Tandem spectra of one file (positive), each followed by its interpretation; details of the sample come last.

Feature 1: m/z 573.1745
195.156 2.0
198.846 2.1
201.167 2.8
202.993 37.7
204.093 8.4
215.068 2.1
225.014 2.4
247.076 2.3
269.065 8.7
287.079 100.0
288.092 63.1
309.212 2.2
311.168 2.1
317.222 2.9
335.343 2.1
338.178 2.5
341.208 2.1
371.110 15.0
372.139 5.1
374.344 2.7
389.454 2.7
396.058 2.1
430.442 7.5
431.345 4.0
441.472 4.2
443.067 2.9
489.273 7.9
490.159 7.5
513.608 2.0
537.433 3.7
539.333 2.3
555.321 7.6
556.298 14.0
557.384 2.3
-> Composition C32H29O10+; not identified further. This ion alone may not settle the call. Much of the strong signal is not assigned to this ion. It comes off at 75.7 min. Energy setting: 35.

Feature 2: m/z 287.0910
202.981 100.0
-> Composition C16H15O5+; not identified further. This scan alone may not settle the call. Much of the strong signal is not assigned to this ion. It comes off at 75.3 min. Energy setting: 35.

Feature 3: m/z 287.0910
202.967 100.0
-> Composition C16H15O5+; not identified further. This scan alone may not settle the call. Much of the strong signal is not assigned to this ion. It comes off at 75.3 min. Energy setting: 35.

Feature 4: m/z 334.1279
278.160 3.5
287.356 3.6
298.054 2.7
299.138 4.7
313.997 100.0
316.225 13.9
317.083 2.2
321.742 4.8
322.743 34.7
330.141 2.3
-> Composition C17H20NO6+; not identified further. This ion alone may not settle the call. Much of the strong signal is not assigned to this ion. The spectrum may be mixed. It comes off at 75.5 min. Energy setting: 35.

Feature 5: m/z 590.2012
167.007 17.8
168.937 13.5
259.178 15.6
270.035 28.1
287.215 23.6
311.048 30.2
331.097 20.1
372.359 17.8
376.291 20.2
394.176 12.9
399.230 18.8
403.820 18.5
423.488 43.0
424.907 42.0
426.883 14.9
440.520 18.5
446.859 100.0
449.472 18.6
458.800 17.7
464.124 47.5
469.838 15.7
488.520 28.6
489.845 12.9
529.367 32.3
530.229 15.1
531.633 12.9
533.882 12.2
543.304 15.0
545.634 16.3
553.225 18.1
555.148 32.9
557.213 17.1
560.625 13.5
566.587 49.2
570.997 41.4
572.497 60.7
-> Tentative composition C32H32NO10+. This ion alone may not settle the call. Much of the strong signal is not assigned to this ion. It comes off at 75.6 min. Energy setting: 35.

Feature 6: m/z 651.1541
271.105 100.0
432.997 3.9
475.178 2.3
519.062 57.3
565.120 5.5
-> Composition C29H31O17+; not identified further. This scan alone may not settle the call. Much of the strong signal is not assigned to this ion. It comes off at 75.5 min. Energy setting: 35.

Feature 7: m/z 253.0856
102.977 2.4
122.989 2.5
129.049 10.6
151.038 100.0 (C8H7O3+)
167.114 3.0
169.149 2.9
178.987 3.5
185.086 4.5
197.213 5.8
211.115 2.1
216.895 3.1
225.090 10.8
234.283 2.0
235.085 7.3
238.182 13.8
239.222 2.1
-> Likely formula C16H12O3 ([M+H]+, ion C16H13O3+). This scan alone may not settle the call. Estimated probability 0.90. It comes off at 74.9 min. Energy setting: 35.

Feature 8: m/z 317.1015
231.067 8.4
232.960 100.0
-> Composition C17H17O6+; not identified further. This scan alone may not settle the call. Much of the strong signal is not assigned to this ion. It comes off at 75.3 min. Energy setting: 35.

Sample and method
Listed for the study as a whole: Petroselinum crispum, blank sample
Instrument: LTQ-FT (Thermo Fisher Scientific)
Sample: tissue: shoot; organism: Petroselinum crispum; treatment: greenhouse grown, 34S labeled; cultivar: Paramount
Dataset: LC-MS analysis of parsley
